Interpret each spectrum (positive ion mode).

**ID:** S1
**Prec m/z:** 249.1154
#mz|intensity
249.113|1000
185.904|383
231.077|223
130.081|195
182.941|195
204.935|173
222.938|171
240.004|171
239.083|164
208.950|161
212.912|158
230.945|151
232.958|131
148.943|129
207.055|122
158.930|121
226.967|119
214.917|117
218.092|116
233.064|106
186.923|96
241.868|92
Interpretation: Ion formula probably C14H17O4+. This scan alone may not settle the call. Much of the strong signal is not assigned to this ion. Retention time: 2.7 min.

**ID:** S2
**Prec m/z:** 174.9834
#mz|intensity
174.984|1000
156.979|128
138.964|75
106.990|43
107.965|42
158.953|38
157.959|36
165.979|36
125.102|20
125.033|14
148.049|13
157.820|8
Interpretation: Likely inorganic or metal-containing ion. This scan alone may not settle the call. (p = 0.75). Retention time: 2.4 min.

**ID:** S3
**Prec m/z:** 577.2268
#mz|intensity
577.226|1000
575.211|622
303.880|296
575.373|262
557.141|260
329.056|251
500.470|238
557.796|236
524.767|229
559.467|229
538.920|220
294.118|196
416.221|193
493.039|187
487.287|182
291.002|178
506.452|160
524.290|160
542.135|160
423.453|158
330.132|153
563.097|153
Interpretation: Ion formula probably C27H38NaO12+. Another ion of the same compound would help confirm this. Much of the strong signal is not assigned to this ion. Retention time: 3.1 min.

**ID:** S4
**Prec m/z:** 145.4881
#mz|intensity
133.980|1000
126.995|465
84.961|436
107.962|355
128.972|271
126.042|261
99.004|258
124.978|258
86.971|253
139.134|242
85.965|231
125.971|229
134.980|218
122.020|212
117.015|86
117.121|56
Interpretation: Likely inorganic or metal-containing ion. This scan alone may not settle the call. (p = 0.63). Retention time: 3.0 min.

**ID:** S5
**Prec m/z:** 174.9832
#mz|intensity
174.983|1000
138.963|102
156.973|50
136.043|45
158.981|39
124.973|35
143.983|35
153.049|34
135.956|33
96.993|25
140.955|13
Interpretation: Likely inorganic or metal-containing ion. This scan alone may not settle the call. (p = 0.78). Retention time: 2.8 min.

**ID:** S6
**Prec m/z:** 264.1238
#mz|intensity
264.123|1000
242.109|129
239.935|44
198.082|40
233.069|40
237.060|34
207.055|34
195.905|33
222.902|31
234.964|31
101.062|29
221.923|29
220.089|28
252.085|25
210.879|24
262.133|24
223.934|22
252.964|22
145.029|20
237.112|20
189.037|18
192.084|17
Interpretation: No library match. No confident formula. Neutral losses: HCN to 237.112. Retention time: 2.6 min.

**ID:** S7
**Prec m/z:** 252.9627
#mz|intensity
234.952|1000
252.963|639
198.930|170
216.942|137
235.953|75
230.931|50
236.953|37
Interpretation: Likely inorganic or metal-containing ion. (p = 0.80). Retention time: 2.5 min.

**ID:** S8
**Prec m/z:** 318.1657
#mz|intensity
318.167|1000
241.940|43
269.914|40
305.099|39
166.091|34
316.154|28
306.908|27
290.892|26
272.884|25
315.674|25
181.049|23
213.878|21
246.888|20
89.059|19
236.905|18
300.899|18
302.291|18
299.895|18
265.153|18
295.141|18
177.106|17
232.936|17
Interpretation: Ion formula probably C16H25NNaO4+. Another ion of the same compound would help confirm this. Retention time: 2.9 min.

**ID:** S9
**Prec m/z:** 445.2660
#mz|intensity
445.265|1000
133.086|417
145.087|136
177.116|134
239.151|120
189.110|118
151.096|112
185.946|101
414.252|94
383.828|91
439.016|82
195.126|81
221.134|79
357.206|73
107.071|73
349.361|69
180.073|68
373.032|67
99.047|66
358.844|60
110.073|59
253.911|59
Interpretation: Ion formula probably C19H41O11+. This scan alone may not settle the call. Retention time: 2.5 min.

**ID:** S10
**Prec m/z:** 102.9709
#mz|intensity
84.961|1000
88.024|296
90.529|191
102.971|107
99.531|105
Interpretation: Likely inorganic or metal-containing ion. This scan alone may not settle the call. (p = 0.78). Retention time: 2.8 min.

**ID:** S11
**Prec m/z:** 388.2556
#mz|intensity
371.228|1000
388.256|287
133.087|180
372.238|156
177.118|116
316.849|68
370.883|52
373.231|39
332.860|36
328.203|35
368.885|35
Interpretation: Ion formula probably C16H38NO9+. Another ion of the same compound would help confirm this. (p = 0.85). Retention time: 2.5 min.
Annotated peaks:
  133.087: C6H13O3+
  371.228: C16H35O9+ (loss of NH3)
  388.256: C16H38NO9+ (precursor)

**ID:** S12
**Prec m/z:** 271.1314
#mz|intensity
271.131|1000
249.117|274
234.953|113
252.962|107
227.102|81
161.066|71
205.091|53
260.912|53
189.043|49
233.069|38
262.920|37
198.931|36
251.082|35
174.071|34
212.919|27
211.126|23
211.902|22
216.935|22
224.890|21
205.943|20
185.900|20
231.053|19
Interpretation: Likely calcium adduct ion: CaC11H23N2O3+. (p = 0.57). Retention time: 2.8 min.

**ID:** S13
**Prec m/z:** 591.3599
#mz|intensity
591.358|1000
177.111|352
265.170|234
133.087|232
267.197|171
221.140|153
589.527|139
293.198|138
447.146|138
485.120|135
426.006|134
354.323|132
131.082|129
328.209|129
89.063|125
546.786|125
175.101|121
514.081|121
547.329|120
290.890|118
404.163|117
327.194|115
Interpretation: Likely HO-PEG13-OH, OCCOCCOCCOCCOCCOCCOCCOCCOCCOCCOCCOCCOCCO (C26H54O14, [M+H]+). Retention time: 3.0 min.

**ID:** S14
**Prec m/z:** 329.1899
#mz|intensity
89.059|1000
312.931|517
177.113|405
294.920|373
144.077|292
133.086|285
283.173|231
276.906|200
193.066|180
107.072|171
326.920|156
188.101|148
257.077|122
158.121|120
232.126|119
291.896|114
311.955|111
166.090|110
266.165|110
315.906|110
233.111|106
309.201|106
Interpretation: Ion formula probably C19H25N2O3+. This scan alone may not settle the call. Much of the strong signal is not assigned to this ion. Retention time: 3.0 min.

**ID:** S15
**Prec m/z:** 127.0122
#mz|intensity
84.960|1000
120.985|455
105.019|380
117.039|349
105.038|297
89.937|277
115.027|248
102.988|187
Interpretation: Likely inorganic or metal-containing ion. This scan alone may not settle the call. (p = 0.57). Retention time: 2.4 min.

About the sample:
Organism: Homo sapiens
Mass spectrometer: maXis
Sample metadata: material: facial skin swab; method: C18 reverse phase, ESI positive, maXis; extract: ethanol-water 1:1; clinical group: healthy
Data set: Shiseido skin samples
Accession: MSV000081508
